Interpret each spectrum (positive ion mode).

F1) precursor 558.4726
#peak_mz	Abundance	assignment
89.0599	1.000
133.0859	0.626
142.8196	0.255
152.9298	0.300
177.1127	0.405
202.0896	0.564
205.0153	0.248
221.8187	0.269
228.9691	0.617
270.9273	0.260
355.7203	0.331
369.2994	0.589	C22H41O4+
397.3302	0.879	C24H45O4+
541.3955	0.374
Likely formula C32H60O6 ([M+NH4]+, ion C32H64NO6+). Class: Glycerolipids. Retention 12.1 min. Energy setting: 23.
Ranked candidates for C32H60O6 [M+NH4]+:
- 2,2-bis(octanoyloxymethyl)butyl decanoate, CCCCCCCCCC(=O)OCC(CC)(COC(=O)CCCCCCC)COC(=O)CCCCCCC, p=9%
- none of these, p=91%

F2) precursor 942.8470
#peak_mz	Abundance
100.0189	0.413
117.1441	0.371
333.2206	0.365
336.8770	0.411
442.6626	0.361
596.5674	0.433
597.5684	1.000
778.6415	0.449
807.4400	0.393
Best ion formula, uncertain: C60H112NO6+. Retention 12.1 min. Energy setting: 23.

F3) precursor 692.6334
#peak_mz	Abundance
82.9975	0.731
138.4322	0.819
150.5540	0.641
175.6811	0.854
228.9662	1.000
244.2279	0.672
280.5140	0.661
Best ion formula, uncertain: C47H82NO2+. A better scan would help confirm this. Much of the strong signal is not assigned to this ion. Retention 12.1 min. Energy setting: 23.

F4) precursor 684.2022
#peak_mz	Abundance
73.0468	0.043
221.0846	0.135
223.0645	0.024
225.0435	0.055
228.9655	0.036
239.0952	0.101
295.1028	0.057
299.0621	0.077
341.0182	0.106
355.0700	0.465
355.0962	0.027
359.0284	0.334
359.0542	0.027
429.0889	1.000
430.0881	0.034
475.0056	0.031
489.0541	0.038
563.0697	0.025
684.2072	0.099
Likely siloxane background ion. Retention 12.1 min. Energy setting: 23.

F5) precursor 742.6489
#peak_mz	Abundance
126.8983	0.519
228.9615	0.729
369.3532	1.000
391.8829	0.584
Best ion formula, uncertain: C51H84NO2+. Much of the strong signal is not assigned to this ion. Retention 12.1 min. Energy setting: 23.

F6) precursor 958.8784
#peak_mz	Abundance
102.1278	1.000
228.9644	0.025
Best ion formula, uncertain: C61H116NO6+. Retention 12.1 min. Energy setting: 23.

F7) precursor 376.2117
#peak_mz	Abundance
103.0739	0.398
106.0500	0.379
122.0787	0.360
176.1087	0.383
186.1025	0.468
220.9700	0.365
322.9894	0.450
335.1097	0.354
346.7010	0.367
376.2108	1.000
Best ion formula, uncertain: C21H30NO5+. A better scan would help confirm this. Retention 12.1 min. Energy setting: 23.

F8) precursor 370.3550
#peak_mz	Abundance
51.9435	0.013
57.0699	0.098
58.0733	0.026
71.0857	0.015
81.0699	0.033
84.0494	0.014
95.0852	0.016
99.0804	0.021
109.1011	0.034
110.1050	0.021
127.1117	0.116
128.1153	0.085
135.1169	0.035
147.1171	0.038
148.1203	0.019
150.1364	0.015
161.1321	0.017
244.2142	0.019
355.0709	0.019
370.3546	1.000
Best ion formula, uncertain: C27H45+. What was isolated is the M+1 isotope of that ion. Retention 12.1 min. Energy setting: 23.

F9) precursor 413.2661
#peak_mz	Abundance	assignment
84.0169	0.005
189.0165	0.007	C8H6NaO4+
228.9699	0.006
301.1408	0.083	C16H22NaO4+
413.2661	1.000	C24H38NaO4+ (precursor)
[M+Na]+ of C24H38O4; a weak lead is Diisooctyl phthalate, CC(C)CCCCCOC(=O)c1ccccc1C(=O)OCCCCCC(C)C or something close to it. Class: Benzene and substituted derivatives. Retention 12.1 min. Energy setting: 23.
Ranked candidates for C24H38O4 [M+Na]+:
- Dioctyl Phthalate, CCCCCCCCOC(=O)c1ccccc1C(=O)OCCCCCCCC, p=30%
- Diisooctyl phthalate, CC(C)CCCCCOC(=O)c1ccccc1C(=O)OCCCCCC(C)C, p=25%
- CCCCCCC(C)OC(=O)c1ccccc1C(=O)OC(C)CCCCCC, p=4%
- none of these, p=41%

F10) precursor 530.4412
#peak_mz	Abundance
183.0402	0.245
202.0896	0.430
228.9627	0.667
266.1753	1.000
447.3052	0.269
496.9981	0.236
Best ion formula, uncertain: C30H60NO6+. A better scan would help confirm this. Much of the strong signal is not assigned to this ion. Retention 12.1 min. Energy setting: 23.

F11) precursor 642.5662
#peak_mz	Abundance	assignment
98.9656	0.262
131.9186	0.247
135.0804	0.335	C9H11O+
164.8266	0.240
191.1065	0.418	C12H15O2+
202.0896	0.433
228.9597	0.290
228.9718	0.338
325.1811	0.356
360.7314	0.279
385.2882	0.264
397.3307	0.508	C24H45O4+
425.3635	0.761	C26H49O4+
453.3939	1.000	C28H53O4+
459.7681	0.269
481.4254	0.601	C30H57O4+
590.1420	0.252
593.5251	0.287
Best ion formula, uncertain: C38H76NO6+. Retention 12.2 min. Energy setting: 23.

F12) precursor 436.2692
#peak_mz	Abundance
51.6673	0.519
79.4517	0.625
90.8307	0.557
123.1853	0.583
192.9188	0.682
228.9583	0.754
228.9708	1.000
Best ion formula, uncertain: C24H38NO6+. A better scan would help confirm this. Much of the strong signal is not assigned to this ion. Retention 12.2 min. Energy setting: 23.

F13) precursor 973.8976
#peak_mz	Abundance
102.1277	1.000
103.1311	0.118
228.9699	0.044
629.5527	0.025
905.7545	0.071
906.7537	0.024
Composition C62H118NO6+; not identified further. What was isolated is the M+1 isotope of that ion. Retention 12.2 min. Energy setting: 23.

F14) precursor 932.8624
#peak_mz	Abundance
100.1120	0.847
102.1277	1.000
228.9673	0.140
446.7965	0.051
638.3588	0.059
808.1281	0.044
Best ion formula, uncertain: C59H114NO6+. Class: Glycerolipids. Retention 12.2 min. Energy setting: 23.

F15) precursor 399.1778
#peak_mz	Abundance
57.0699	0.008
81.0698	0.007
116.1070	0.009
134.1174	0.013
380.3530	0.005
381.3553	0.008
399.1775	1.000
Best ion formula, uncertain: C21H28NaO6+. This ion alone may not settle the call. Retention 12.2 min. Energy setting: 23.

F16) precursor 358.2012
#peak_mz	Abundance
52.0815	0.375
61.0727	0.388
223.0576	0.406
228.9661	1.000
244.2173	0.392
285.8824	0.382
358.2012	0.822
Composition C21H28NO4+; not identified further. A better scan would help confirm this. Retention 12.2 min. Energy setting: 23.

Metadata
Organism: Homo sapiens
Instrument: Thermo Orbitrap Exploris 240
This injection: material: cultured fibroblast cells; strain: HFF-hTERT fibroblasts; time: 48 hours post infection; treatment: HCMV infection (TB40/E-GFP)
Project: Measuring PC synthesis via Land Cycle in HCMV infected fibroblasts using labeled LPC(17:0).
